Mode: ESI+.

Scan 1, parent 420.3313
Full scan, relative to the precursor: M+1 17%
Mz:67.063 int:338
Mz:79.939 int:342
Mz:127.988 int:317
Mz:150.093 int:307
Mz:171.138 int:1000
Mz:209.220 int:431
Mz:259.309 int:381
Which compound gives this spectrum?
Tentative composition C22H46NO6+. RT 27.5 min. Collision energy 30.

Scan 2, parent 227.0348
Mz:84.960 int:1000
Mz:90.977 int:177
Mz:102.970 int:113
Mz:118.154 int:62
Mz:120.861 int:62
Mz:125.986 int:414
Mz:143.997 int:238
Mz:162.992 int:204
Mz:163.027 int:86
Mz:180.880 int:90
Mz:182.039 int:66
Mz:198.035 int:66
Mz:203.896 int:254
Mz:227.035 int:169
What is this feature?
Likely inorganic or metal-containing ion. Estimated probability 0.80. The spectrum may be mixed. RT 27.5 min. Collision energy 30.

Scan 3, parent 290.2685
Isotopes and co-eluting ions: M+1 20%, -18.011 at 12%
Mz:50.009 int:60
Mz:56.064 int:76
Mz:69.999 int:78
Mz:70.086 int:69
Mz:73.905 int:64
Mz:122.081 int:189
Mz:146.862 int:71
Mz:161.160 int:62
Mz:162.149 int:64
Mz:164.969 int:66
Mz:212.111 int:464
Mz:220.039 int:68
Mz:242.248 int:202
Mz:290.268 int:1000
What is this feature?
By mass alone: 162.149 C8H20NO2+, 122.081 C4H12NO3+. RT 27.6 min. Collision energy 30.

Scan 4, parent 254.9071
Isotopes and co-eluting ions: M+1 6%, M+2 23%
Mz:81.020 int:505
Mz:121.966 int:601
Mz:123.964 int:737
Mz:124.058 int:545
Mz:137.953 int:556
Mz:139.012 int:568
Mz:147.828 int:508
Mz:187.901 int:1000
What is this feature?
Likely inorganic or metal-containing ion. Estimated probability 0.65. RT 27.5 min. Collision energy 30.

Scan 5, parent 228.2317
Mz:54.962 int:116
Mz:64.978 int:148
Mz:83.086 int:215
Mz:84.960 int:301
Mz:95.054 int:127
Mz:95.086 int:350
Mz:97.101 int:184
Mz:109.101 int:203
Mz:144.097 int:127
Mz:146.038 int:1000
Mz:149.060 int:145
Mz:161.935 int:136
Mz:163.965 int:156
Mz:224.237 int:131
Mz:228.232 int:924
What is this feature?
Tentative composition C14H30NO+. Much of the strong signal is not assigned to this ion. The spectrum may be mixed. RT 27.5 min. Collision energy 30.

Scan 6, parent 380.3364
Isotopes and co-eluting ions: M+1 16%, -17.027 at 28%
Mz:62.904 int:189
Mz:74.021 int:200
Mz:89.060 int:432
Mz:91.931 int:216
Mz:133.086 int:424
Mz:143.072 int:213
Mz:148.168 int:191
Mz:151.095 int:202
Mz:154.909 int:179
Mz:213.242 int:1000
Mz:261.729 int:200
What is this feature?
Tentative composition C20H46NO5+. RT 27.6 min. Collision energy 30.

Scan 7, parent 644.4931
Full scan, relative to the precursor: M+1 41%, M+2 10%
Mz:89.060 int:1000 assignment:C4H9O2+
Mz:133.086 int:534 assignment:C6H13O3+
Mz:141.955 int:95
Mz:161.954 int:117
Mz:177.112 int:112 assignment:C8H17O4+
Mz:212.791 int:597
Mz:212.802 int:129
Mz:221.028 int:88
Mz:369.282 int:80
Mz:522.925 int:121
Mz:585.747 int:96
Identity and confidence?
Tentatively CCCCCCCCCCCCOCCOCCOCCOCCOCCOCCOCCOCCOCCOCCO or a related isomer (C32H66O11, [M+NH4]+). Estimated probability 0.60. RT 27.5 min. Collision energy 30.
Structure candidates for C32H66O11 [M+NH4]+, most likely first: CCCCCCCCCCCCOCCOCCOCCOCCOCCOCCOCCOCCOCCOCCO, p=0.60; none of these, p=0.40

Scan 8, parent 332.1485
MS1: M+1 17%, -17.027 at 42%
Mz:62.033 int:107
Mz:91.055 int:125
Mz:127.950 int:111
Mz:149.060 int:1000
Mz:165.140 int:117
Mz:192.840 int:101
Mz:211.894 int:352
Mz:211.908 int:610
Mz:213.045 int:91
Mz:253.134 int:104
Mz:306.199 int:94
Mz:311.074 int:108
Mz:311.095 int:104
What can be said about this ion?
Tentative composition C18H22NO5+. Much of the strong signal is not assigned to this ion. RT 27.5 min. Collision energy 30.

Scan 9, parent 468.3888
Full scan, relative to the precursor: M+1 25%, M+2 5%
Mz:59.058 int:91
Mz:89.060 int:1000
Mz:133.086 int:632
Mz:177.112 int:130
Mz:195.122 int:135 assignment:C8H19O5+
Mz:212.183 int:533
Mz:212.196 int:306
Mz:307.015 int:111
Mz:338.804 int:122
Mz:377.300 int:97
Mz:385.163 int:103
Mz:448.191 int:103
Annotation?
Ion C24H54NO7+, likely [M+NH4]+ of C24H50O7; structure open. Estimated probability 0.73. RT 27.5 min. Collision energy 30.
Structure candidates for C24H50O7 [M+NH4]+, most likely first: Hexaethylene glycol monododecyl ether, CCCCCCCCCCCCOCCOCCOCCOCCOCCOCCO, p=0.36; CCCCCCCCCCOCCOCCOCCOCCOCCOCCOCC, p=0.06; none of these, p=0.58

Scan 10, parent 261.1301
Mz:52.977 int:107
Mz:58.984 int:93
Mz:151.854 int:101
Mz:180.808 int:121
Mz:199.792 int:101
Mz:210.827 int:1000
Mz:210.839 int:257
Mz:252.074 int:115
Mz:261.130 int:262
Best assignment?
Ion formula C10H22NaO6+; adduct and structure open. Another ion of the same compound would help confirm this. The spectrum may be mixed. RT 27.6 min. Collision energy 30.

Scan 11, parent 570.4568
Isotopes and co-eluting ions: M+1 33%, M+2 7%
Mz:86.984 int:61
Mz:89.060 int:1000 assignment:C4H9O2+
Mz:96.932 int:58
Mz:99.050 int:55
Mz:133.086 int:606 assignment:C6H13O3+
Mz:177.112 int:176 assignment:C8H17O4+
Mz:191.016 int:60
Mz:246.165 int:62
Mz:300.873 int:54
Mz:326.921 int:66
Mz:435.493 int:62
Mz:489.256 int:70
Which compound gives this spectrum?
Tentative composition C29H64NO9+. The call may need more than this one scan. Estimated probability 0.76. RT 27.6 min. Collision energy 30.

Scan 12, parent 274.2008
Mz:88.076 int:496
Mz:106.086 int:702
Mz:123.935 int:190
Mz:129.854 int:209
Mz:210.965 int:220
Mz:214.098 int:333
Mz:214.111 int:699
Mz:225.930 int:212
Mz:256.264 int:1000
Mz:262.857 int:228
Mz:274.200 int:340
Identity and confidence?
Tentative composition C14H28NO4+. The call may need more than this one scan. The spectrum may be mixed. RT 27.5 min. Collision energy 30.

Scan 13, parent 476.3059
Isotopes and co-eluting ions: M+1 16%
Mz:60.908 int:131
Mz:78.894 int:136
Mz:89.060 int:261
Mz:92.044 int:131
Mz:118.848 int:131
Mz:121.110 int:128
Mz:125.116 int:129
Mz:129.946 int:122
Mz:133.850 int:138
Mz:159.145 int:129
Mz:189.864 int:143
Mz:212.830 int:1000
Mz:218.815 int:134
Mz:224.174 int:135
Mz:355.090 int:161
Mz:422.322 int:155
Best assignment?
Tentative composition C20H46NO11+. This scan alone may not settle the call. Much of the strong signal is not assigned to this ion. RT 27.5 min. Collision energy 30.

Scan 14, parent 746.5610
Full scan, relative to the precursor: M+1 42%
Mz:61.061 int:62
Mz:68.951 int:58
Mz:73.980 int:69
Mz:87.045 int:76 assignment:C4H7O2+
Mz:89.060 int:1000 assignment:C4H9O2+
Mz:90.951 int:61
Mz:133.086 int:411 assignment:C6H13O3+
Mz:177.112 int:138 assignment:C8H17O4+
Mz:230.808 int:61
Mz:248.288 int:66
Mz:301.262 int:66
Mz:309.151 int:68
Mz:311.042 int:62
Mz:521.335 int:76
Annotation?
Tentatively CCCCCCCCCCCCCOCCOCCOCCOCCOCCOCCOCCOCCOCCOCCOCCOCCO or a related isomer (C37H76O13, [M+NH4]+). Class: Organooxygen compounds. Estimated probability 0.52. RT 27.6 min. Collision energy 30.
Structure candidates for C37H76O13 [M+NH4]+, most likely first: CCCCCCCCCCCCCOCCOCCOCCOCCOCCOCCOCCOCCOCCOCCOCCOCCO, p=0.27; CC(C)CCCCCCCCCCOCCOCCOCCOCCOCCOCCOCCOCCOCCOCCOCCOCCO, p=0.04; none of these, p=0.69

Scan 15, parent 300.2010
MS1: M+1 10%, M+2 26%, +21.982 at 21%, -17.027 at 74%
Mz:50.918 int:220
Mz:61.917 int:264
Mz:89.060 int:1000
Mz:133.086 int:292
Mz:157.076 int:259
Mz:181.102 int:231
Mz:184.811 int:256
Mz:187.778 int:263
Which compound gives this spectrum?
By mass alone: 89.060 C4H9O2+. Often a marker: 89.060 (polyethylene glycol unit); isomers are possible. RT 27.5 min. Collision energy 30.

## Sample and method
MS platform: Thermo Q Exactive HF-X Orbitrap
Run type: pooled QC
Method: reversed phase C30, polarity switching
Run details: sec fraction: QC Pool; material: Blood (plasma); sample source: Plasma VLDL Fraction; chromatography: Reversed phase; Thermo Accucore C30 (150 x 2.1 mm, 2.6 µm)
Dataset: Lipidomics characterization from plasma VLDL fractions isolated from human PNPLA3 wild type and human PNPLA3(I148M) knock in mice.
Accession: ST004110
